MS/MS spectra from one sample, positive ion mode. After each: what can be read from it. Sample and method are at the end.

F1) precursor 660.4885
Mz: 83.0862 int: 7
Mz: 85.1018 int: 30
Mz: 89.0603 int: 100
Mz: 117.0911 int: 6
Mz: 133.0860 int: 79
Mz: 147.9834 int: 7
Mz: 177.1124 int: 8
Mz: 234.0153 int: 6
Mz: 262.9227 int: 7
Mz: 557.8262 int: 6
Tentatively CCCCCCCCCCOCCOCCOCCOCCOCCOCCOCCOCCOCCOCCOCCO or a related isomer (C32H66O12, [M+NH4]+). Likely class: Organooxygen compounds. Elutes at 7.6 min.
Peak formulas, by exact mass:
83.0862 C6H11+
85.1018 C6H13+
89.0603 C4H9O2+
117.0911 C6H13O2+
133.0860 C6H13O3+
177.1124 C8H17O4+
Candidates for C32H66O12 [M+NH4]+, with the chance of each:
0.35 CCCCCCCCCCOCCOCCOCCOCCOCCOCCOCCOCCOCCOCCOCCO
0.65 none of these

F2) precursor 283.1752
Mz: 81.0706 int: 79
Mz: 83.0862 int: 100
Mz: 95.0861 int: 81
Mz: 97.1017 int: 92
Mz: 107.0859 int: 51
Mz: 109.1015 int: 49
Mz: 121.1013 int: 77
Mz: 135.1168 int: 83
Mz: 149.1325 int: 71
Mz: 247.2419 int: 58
Ion formula probably C12H27O7+. Possibly formed in the source. Elutes at 7.8 min.
Peak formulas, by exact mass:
81.0706 C6H9+
83.0862 C6H11+
95.0861 C7H11+
97.1017 C7H13+
107.0859 C8H11+
109.1015 C8H13+
121.1013 C9H13+
135.1168 C10H15+
149.1325 C11H17+

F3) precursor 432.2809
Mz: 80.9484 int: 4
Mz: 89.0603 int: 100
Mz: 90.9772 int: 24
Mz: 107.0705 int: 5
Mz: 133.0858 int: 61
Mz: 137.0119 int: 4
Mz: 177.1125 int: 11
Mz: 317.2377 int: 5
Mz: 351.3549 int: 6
[M+NH4]+ of C18H38O10; probably Nonaethylene glycol, OCCOCCOCCOCCOCCOCCOCCOCCOCCO or a near isomer. Likely class: Organooxygen compounds. Elutes at 8.0 min.
Peak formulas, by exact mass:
89.0603 C4H9O2+
107.0705 C4H11O3+
133.0858 C6H13O3+
177.1125 C8H17O4+
Candidates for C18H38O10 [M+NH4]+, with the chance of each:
0.40 Nonaethylene glycol, OCCOCCOCCOCCOCCOCCOCCOCCOCCO
0.60 none of these

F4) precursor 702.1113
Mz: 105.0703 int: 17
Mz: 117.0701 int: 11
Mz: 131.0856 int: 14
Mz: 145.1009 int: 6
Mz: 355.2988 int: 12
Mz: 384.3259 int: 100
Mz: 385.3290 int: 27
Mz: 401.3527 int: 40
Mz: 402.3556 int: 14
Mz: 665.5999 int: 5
Small ions: 131.0856 C10H11+, 117.0701 C9H9+, 105.0703 C8H9+. Elutes at 8.1 min.

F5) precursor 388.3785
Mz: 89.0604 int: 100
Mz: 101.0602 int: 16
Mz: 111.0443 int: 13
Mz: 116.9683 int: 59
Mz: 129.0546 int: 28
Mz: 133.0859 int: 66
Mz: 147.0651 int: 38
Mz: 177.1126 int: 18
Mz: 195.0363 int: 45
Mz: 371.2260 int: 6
Small ions: 111.0443 C6H7O2+, 101.0602 C5H9O2+, 89.0604 C4H9O2+. Possible markers: 89.0604 (polyethylene glycol unit). Elutes at 8.3 min.

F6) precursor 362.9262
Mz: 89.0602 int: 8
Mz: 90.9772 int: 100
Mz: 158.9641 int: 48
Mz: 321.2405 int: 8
Probably not a sample metabolite as such: salt cluster ion, C5H5O10Na6+. Elutes at 8.4 min.

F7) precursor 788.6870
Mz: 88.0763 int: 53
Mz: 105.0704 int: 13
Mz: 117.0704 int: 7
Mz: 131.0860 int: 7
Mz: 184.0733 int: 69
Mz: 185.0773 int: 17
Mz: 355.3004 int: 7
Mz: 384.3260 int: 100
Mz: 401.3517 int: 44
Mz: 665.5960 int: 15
Small ions: 131.0860 C10H11+, 117.0704 C9H9+, 105.0704 C8H9+, 88.0763 C4H10NO+. Elutes at 8.6 min.

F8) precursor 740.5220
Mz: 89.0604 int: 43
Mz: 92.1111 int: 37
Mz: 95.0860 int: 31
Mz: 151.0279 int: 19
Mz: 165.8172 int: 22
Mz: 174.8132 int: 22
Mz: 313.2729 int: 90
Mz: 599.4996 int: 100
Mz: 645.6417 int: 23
Likely formula C41H74NO8P ([M+H]+, ion C41H75NO8P+). Elutes at 8.6 min.

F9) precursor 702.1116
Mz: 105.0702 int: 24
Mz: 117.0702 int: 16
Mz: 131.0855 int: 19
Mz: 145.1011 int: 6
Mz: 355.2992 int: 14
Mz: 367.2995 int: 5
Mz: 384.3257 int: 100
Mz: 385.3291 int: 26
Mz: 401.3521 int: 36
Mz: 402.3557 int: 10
Small ions: 117.0702 C9H9+, 105.0702 C8H9+. Elutes at 8.7 min.

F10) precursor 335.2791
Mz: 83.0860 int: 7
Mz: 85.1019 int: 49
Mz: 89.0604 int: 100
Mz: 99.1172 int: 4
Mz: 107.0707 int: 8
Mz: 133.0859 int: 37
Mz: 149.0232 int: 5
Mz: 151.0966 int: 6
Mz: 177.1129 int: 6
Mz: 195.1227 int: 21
Tentatively 2-[2-[2-(2-decoxyethoxy)ethoxy]ethoxy]ethanol, CCCCCCCCCCOCCOCCOCCOCCO or a related isomer (C18H38O5, [M+H]+). Likely class: Organooxygen compounds. Elutes at 8.7 min.
Peak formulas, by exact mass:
83.0860 C6H11+
85.1019 C6H13+
107.0707 C4H11O3+
151.0966 C6H15O4+
195.1227 C8H19O5+
Candidates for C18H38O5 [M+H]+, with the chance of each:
0.33 2-[2-[2-(2-decoxyethoxy)ethoxy]ethoxy]ethanol, CCCCCCCCCCOCCOCCOCCOCCO
0.06 2-[2-[2-[2-(3-methylnonoxy)ethoxy]ethoxy]ethoxy]ethanol, CCCCCCC(C)CCOCCOCCOCCOCCO
0.03 2-[2-[2-[2-(2-methylnonoxy)ethoxy]ethoxy]ethoxy]ethanol, CCCCCCCC(C)COCCOCCOCCOCCO
0.58 none of these

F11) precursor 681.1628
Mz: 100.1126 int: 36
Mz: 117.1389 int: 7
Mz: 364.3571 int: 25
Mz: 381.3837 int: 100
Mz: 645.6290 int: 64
Small ions: 117.1389 C6H17N2+, 100.1126 C6H14N+. Elutes at 8.8 min.

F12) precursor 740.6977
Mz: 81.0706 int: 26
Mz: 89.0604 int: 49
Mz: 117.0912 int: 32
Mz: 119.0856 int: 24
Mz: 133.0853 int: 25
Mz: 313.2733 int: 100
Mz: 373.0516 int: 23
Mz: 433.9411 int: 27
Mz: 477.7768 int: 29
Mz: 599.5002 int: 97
Small ions: 119.0856 C9H11+, 117.0912 C6H13O2+, 89.0604 C4H9O2+, 81.0706 C6H9+. Possible markers: 89.0604 (polyethylene glycol unit). Elutes at 8.9 min.

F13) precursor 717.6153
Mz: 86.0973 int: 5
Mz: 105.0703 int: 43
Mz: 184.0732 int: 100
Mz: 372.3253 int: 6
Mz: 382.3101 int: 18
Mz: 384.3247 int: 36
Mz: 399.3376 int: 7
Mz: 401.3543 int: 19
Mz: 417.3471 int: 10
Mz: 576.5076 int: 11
Small ions: 105.0703 C8H9+, 86.0973 C5H12N+. Elutes at 9.1 min.

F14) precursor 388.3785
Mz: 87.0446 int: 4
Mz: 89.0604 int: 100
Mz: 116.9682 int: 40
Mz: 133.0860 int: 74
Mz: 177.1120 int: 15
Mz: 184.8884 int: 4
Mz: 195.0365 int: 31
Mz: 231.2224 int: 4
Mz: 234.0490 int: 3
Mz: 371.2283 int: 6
Small ions: 133.0860 C6H13O3+, 89.0604 C4H9O2+. Possible markers: 133.0860 (polyethylene glycol unit), 89.0604 (polyethylene glycol unit). Elutes at 9.2 min.

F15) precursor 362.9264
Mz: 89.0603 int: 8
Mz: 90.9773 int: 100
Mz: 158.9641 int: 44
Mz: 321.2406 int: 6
Probably not a sample metabolite as such: salt cluster ion, C5H5O10Na6+. Elutes at 9.2 min.

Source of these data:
Sample origin: Homo sapiens
Mass spectrometer: Exactive (Thermo Scientific)
Sample metadata: material: hepatoma cells; strain: HepG2; extract: chloroform/methanol; treatment: palmitate
Data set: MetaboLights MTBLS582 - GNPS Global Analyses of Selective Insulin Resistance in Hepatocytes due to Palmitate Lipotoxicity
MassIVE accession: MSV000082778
